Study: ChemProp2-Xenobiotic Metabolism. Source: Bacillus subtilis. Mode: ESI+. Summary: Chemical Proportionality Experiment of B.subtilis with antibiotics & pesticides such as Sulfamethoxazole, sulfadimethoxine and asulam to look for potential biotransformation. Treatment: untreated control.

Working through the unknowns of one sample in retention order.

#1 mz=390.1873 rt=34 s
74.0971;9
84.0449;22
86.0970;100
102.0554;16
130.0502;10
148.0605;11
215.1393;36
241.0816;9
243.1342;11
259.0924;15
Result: [M+H]+ of C16H27N3O8; a weak lead is Leu-Glu-Glu, CC(C)CC(N)C(=O)NC(CCC(=O)O)C(=O)NC(CCC(=O)O)C(=O)O or something close to it. Confidence 0.52.
Assigned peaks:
74.0971 = C4H12N+
84.0449 = C4H6NO+
86.0970 = C5H12N+
102.0554 = C4H8NO2+
130.0502 = C5H8NO3+
148.0605 = C5H10NO4+
215.1393 = C10H19N2O3+
241.0816 = C10H13N2O5+
243.1342 = C11H19N2O4+
259.0924 = C10H15N2O6+
Possible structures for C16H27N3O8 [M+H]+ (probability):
Leu-Glu-Glu, CC(C)CC(N)C(=O)NC(CCC(=O)O)C(=O)NC(CCC(=O)O)C(=O)O 0.40
Ile-Glu-Glu, CCC(C)C(N)C(=O)NC(CCC(=O)O)C(=O)NC(CCC(=O)O)C(=O)O 0.06
not listed 0.54

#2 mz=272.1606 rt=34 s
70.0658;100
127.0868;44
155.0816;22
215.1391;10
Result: [M+H]+ of C12H21N3O4; a weak lead is Gly-Pro-Val, CC(C)C(NC(=O)C1CCCN1C(=O)CN)C(=O)O or something close to it. Class: Polypeptides. Confidence 0.68.
Assigned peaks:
70.0658 = C4H8N+
127.0868 = C6H11N2O+
155.0816 = C7H11N2O2+
215.1391 = C10H19N2O3+ (C2H3NO lost)
Possible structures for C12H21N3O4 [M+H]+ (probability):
Gly-Pro-Val, CC(C)C(NC(=O)C1CCCN1C(=O)CN)C(=O)O 0.68
not listed 0.32

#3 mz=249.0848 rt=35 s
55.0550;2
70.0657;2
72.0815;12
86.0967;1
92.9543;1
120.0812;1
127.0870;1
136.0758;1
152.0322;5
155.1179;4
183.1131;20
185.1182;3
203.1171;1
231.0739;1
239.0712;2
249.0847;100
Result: Ion formula C10H14N2NaO4+; adduct and structure open. Another ion of the same compound would help confirm this.

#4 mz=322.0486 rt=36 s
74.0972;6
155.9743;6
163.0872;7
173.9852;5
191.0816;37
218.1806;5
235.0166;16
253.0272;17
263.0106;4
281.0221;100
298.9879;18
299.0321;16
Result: Reads as iron adduct ion (FeC12H16N3O4+). Confidence 0.83.

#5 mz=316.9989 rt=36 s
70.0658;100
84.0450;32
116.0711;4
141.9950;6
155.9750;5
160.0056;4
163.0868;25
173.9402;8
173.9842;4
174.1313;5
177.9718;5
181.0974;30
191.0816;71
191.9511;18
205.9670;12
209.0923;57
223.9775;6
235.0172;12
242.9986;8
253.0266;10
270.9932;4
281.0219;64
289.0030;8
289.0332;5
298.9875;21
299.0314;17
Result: Precursor loses H2O to 298.9875, HCl to 281.0219. Small ions: 84.0450 C4H6NO+.

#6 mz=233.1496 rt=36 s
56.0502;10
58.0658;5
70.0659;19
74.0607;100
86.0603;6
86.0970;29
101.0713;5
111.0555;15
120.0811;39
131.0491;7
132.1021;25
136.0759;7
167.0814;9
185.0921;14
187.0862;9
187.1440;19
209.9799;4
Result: Likely formula C10H20N2O4 ([M+H]+, ion C10H21N2O4+). Confidence 0.93.
Assigned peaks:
56.0502 = C3H6N+
58.0658 = C3H8N+
70.0659 = C4H8N+
74.0607 = C3H8NO+
86.0603 = C4H8NO+
86.0970 = C5H12N+
101.0713 = C4H9N2O+
111.0555 = C5H7N2O+
120.0811 = C8H10N+
132.1021 = C6H14NO2+
136.0759 = C8H10NO+ (C2H11NO3 lost)
167.0814 = C8H11N2O2+ (C2H10O2 lost)
185.0921 = C8H13N2O3+ (C2H8O lost)
187.1440 = C9H19N2O2+ (CH2O2 lost)
Possible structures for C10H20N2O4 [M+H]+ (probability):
Threonylleucine, CC(C)CC(NC(=O)C(N)C(C)O)C(=O)O 0.30
Thr-Ile, CCC(C)C(NC(=O)C(N)C(C)O)C(=O)O 0.10
not listed 0.60

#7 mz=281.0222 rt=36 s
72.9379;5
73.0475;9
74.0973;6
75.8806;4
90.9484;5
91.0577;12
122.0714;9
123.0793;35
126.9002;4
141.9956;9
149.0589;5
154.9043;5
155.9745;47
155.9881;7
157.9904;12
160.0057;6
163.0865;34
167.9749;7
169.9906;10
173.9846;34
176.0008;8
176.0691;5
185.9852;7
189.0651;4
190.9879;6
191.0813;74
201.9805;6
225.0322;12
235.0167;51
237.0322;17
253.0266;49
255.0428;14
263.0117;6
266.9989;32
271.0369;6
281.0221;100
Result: Precursor loses CO to 253.0266, CO2 to 237.0322, CH2O2 to 235.0167.

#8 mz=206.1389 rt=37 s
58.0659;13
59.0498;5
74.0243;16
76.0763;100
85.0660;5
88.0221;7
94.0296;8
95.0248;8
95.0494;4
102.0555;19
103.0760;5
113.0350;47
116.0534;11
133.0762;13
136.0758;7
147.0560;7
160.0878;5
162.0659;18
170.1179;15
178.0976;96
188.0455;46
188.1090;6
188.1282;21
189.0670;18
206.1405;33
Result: [M+H]+ of C9H19NO4; best candidate, uncertain: Dexpanthenol, CC(C)(CO)C(O)C(=O)NCCCO.

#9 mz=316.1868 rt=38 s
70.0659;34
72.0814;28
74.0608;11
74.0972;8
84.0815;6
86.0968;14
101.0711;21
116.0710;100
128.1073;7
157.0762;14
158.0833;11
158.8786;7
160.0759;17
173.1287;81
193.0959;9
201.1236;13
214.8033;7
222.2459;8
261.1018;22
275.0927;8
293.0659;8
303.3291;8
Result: [M+H]+ of C14H25N3O5; a weak lead is Thr-Val-Pro, CC(C)C(NC(=O)C(N)C(C)O)C(=O)N1CCCC1C(=O)O or something close to it. Class: Carboxylic acids and derivatives. Confidence 0.51.
Assigned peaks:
70.0659 = C4H8N+
72.0814 = C4H10N+
74.0608 = C3H8NO+
74.0972 = C4H12N+
84.0815 = C5H10N+
86.0968 = C5H12N+
101.0711 = C4H9N2O+
116.0710 = C5H10NO2+
128.1073 = C7H14NO+
157.0762 = C10H9N2+
158.0833 = C10H10N2+•
160.0759 = C10H10NO+
173.1287 = C8H17N2O2+
201.1236 = C9H17N2O3+
Possible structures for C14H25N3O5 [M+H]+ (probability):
Thr-Val-Pro, CC(C)C(NC(=O)C(N)C(C)O)C(=O)N1CCCC1C(=O)O 0.23
Val-Thr-Pro, CC(C)C(N)C(=O)NC(C(=O)N1CCCC1C(=O)O)C(C)O 0.09
not listed 0.68

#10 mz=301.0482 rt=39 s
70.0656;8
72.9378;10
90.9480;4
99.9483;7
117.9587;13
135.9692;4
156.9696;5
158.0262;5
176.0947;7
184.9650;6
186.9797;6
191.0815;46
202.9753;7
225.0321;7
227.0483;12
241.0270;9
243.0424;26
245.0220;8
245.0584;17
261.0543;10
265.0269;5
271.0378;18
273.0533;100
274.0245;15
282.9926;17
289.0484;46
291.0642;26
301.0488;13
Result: Reads as iron adduct ion (FeC10H17N2O5+). Confidence 0.87.

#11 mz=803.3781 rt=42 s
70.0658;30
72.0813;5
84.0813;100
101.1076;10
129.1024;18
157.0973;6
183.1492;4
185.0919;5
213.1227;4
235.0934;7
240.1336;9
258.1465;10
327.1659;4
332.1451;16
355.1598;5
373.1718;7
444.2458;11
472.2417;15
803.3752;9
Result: Likely formula C33H54N8O15 ([M+H]+, ion C33H55N8O15+). Confidence 0.85.
Assigned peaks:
70.0658 = C4H8N+
72.0813 = C4H10N+
84.0813 = C5H10N+
101.1076 = C5H13N2+
129.1024 = C6H13N2O+
157.0973 = C7H13N2O2+
183.1492 = C10H19N2O+
185.0919 = C8H13N2O3+
258.1465 = C12H16N7+
327.1659 = C13H27O9+
332.1451 = C13H22N3O7+
355.1598 = C14H27O10+
472.2417 = C20H34N5O8+
803.3752 = C33H55N8O15+ (precursor)
Possible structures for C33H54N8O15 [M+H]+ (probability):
CC(C)C(NC(=O)C(CC(=O)O)NC(=O)C(CCC(=O)O)NC(=O)C(N)CCCCN)C(=O)N1CCCC1C(=O)NC(CO)C(=O)NC(CCC(=O)O)C(=O)O (in silico) 0.20
not listed 0.80

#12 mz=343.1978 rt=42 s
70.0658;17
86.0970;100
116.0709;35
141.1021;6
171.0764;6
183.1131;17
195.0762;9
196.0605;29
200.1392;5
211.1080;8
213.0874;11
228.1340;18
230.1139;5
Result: [M+H]+ of C15H26N4O5; a weak lead is Leu-Asn-Pro, CC(C)CC(N)C(=O)NC(CC(N)=O)C(=O)N1CCCC1C(=O)O or something close to it. Class: Polypeptides. Confidence 0.53.
Assigned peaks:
70.0658 = C4H8N+
86.0970 = C5H12N+
116.0709 = C5H10NO2+
141.1021 = C7H13N2O+
171.0764 = C7H11N2O3+
183.1131 = C9H15N2O2+
195.0762 = C9H11N2O3+
196.0605 = C9H10NO4+
200.1392 = C9H18N3O2+
211.1080 = C10H15N2O3+
213.0874 = C9H13N2O4+
228.1340 = C10H18N3O3+
230.1139 = C9H16N3O4+
Possible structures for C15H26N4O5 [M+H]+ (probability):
Leu-Asn-Pro, CC(C)CC(N)C(=O)NC(CC(N)=O)C(=O)N1CCCC1C(=O)O 0.53
Ile-Asn-Pro, CCC(C)C(N)C(=O)NC(CC(N)=O)C(=O)N1CCCC1C(=O)O 0.08
not listed 0.39

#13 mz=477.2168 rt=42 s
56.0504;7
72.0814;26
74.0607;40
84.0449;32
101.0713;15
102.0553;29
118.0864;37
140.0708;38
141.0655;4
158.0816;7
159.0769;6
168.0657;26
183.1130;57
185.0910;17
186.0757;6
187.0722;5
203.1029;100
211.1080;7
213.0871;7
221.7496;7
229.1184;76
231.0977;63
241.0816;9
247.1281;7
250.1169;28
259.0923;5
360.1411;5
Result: Small ions: 168.0657 C8H10NO3+, 159.0769 C6H11N2O3+, 158.0816 C7H12NO3+, 140.0708 C7H10NO2+, 118.0864 C5H12NO2+, 102.0553 C4H8NO2+, 101.0713 C4H9N2O+, 84.0449 C4H6NO+. Ranked ion formulas (unconfirmed): C17H34N4NaO10+ (77% of fragment height).

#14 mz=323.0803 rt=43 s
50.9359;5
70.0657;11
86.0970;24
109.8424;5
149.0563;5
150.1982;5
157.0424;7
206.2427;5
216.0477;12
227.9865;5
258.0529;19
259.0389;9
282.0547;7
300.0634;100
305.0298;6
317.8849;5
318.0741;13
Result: Small ions: 86.0970 C5H12N+, 70.0657 C4H8N+.

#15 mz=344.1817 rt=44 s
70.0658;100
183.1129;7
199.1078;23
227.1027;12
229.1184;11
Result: [M+H]+ of C15H25N3O6; probably Pro-Glu-Val, CC(C)C(NC(=O)C(CCC(=O)O)NC(=O)C1CCCN1)C(=O)O or a near isomer. Class: Carboxylic acids and derivatives. Confidence 0.77.
Assigned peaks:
70.0658 = C4H8N+
183.1129 = C9H15N2O2+
199.1078 = C9H15N2O3+
227.1027 = C10H15N2O4+
229.1184 = C10H17N2O4+
Possible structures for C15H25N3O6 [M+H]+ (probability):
Pro-Glu-Val, CC(C)C(NC(=O)C(CCC(=O)O)NC(=O)C1CCCN1)C(=O)O 0.77
not listed 0.23

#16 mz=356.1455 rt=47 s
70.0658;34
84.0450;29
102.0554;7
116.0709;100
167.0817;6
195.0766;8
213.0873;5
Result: Likely formula C15H21N3O7 ([M+H]+, ion C15H22N3O7+). Confidence 0.73.
Assigned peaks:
70.0658 = C4H8N+
84.0450 = C4H6NO+
102.0554 = C4H8NO2+
116.0709 = C5H10NO2+
167.0817 = C8H11N2O2+
195.0766 = C9H11N2O3+
213.0873 = C9H13N2O4+
Possible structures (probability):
Glu-Glu-Pro, NC(CCC(=O)O)C(=O)NC(CCC(=O)O)C(=O)N1CCCC1C(=O)O as [M+H-H2O]+ 0.18
O=C(O)CCC(NC(=O)C1CCC(=O)N1)C(=O)N1CCCC1C(=O)O as [M+H]+ (in silico) 0.13
not listed 0.69
